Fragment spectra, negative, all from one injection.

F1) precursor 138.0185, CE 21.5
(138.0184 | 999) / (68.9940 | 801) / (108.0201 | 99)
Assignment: Reads as inorganic or metal-containing ion. A better scan would help confirm this. Confidence 0.78. Observed at 733 s.

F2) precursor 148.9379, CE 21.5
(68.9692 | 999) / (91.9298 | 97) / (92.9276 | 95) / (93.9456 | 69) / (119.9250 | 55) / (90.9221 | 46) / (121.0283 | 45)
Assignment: Reads as inorganic or metal-containing ion. Confidence 0.80. The spectrum may be mixed. Observed at 733 s.

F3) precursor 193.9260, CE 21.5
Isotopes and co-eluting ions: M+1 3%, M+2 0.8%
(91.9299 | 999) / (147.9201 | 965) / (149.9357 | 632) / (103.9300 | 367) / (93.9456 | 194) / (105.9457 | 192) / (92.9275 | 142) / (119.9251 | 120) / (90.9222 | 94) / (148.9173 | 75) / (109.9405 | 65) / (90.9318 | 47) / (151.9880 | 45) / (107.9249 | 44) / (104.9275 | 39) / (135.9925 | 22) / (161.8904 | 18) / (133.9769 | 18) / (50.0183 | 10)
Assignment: Reads as inorganic or metal-containing ion. Confidence 0.80. Observed at 734 s.

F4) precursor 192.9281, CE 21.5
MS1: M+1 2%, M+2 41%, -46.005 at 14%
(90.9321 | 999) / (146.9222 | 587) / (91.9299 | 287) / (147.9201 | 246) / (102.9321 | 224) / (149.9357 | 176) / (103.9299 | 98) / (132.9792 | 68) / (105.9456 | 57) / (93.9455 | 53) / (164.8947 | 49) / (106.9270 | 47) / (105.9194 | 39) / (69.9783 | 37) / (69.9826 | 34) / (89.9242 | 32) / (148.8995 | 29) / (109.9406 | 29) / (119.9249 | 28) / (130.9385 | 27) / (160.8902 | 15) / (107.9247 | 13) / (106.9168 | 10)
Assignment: Reads as inorganic or metal-containing ion. Confidence 0.80. Observed at 734 s.

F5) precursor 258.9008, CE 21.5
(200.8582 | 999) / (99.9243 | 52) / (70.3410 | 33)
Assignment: Reads as inorganic or metal-containing ion. A better scan would help confirm this. Confidence 0.78. Observed at 734 s.

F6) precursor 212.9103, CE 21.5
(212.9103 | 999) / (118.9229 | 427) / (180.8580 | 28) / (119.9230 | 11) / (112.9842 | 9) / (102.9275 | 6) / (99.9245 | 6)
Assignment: Reads as inorganic or metal-containing ion. Confidence 0.80. Observed at 734 s.

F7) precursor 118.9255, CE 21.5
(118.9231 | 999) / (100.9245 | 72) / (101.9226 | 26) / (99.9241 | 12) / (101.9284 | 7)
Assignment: Reads as inorganic or metal-containing ion. Confidence 0.80. The spectrum may be mixed. Observed at 734 s.

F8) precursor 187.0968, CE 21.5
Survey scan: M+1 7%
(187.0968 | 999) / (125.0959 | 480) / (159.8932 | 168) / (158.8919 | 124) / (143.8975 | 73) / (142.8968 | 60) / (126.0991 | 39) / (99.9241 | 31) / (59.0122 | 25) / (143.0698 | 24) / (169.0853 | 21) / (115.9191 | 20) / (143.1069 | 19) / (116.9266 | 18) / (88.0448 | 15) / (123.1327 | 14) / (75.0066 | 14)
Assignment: Reads as inorganic or metal-containing ion. A better scan would help confirm this. Confidence 0.78. Observed at 734 s.

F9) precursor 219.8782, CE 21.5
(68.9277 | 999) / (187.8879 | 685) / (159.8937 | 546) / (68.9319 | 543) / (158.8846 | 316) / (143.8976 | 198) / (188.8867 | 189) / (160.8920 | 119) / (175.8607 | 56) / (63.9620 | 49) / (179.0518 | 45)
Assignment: Reads as inorganic or metal-containing ion. Confidence 0.80. Observed at 734 s.

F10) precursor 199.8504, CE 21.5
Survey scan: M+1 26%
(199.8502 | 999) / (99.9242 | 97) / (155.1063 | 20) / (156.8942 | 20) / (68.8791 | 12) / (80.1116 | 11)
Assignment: Reads as inorganic or metal-containing ion. Confidence 0.65. Observed at 735 s.

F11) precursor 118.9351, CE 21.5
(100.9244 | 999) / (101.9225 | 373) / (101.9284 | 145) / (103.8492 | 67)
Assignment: Reads as inorganic or metal-containing ion. Confidence 0.80. The spectrum may be mixed. Observed at 735 s.

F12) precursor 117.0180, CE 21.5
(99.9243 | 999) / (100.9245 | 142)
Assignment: Reads as inorganic or metal-containing ion. A better scan would help confirm this. Confidence 0.78. The spectrum may be mixed. Observed at 735 s.

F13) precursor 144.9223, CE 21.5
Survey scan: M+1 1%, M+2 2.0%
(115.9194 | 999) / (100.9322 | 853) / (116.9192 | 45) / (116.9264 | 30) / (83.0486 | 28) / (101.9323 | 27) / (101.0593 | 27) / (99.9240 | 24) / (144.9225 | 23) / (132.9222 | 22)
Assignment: Reads as inorganic or metal-containing ion. Confidence 0.80. Observed at 735 s.

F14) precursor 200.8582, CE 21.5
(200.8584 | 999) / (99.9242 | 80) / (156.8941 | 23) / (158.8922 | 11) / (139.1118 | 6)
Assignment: Reads as inorganic or metal-containing ion. Confidence 0.80. Observed at 735 s.

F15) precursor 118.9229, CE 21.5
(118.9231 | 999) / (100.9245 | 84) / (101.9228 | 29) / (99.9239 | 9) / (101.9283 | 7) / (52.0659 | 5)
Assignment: Reads as inorganic or metal-containing ion. Confidence 0.80. The spectrum may be mixed. Observed at 735 s.

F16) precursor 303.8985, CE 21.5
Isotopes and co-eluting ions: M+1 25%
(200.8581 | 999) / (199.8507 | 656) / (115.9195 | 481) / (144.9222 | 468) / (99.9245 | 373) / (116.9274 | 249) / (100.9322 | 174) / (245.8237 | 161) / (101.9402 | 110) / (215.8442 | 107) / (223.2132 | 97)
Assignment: Reads as inorganic or metal-containing ion. Confidence 0.80. Observed at 736 s.

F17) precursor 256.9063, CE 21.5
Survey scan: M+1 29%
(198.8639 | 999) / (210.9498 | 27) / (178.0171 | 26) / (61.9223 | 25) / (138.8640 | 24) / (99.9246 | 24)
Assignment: Reads as inorganic or metal-containing ion. A better scan would help confirm this. Confidence 0.78. Observed at 736 s.

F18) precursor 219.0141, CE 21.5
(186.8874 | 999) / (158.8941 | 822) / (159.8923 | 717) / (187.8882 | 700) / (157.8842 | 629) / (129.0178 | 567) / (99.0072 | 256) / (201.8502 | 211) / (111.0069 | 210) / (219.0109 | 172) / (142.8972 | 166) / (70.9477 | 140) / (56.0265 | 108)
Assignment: Reads as inorganic or metal-containing ion. Confidence 0.80. Observed at 736 s.

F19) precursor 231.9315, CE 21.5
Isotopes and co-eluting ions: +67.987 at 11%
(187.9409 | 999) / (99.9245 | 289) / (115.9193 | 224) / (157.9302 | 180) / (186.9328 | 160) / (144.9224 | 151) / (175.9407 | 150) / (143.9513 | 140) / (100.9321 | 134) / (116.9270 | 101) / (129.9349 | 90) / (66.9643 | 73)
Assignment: Reads as inorganic or metal-containing ion. Confidence 0.80. Observed at 736 s.

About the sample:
Sample origin: Solanum lycopersicum
Mass spectrometer: Thermo Q Exactive Plus Orbitrap
Preparation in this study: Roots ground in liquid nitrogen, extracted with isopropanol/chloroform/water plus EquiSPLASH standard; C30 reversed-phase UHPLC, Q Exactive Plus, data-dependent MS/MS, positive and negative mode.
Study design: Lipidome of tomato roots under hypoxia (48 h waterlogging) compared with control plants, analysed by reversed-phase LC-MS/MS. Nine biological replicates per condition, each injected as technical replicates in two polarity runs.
Sample metadata: extract: isopropanol/chloroform/methanol lipid extraction; method: C30 reversed phase, negative mode; treatment: hypoxia (48 h waterlogging); material: roots; strain: Moneymaker
Project: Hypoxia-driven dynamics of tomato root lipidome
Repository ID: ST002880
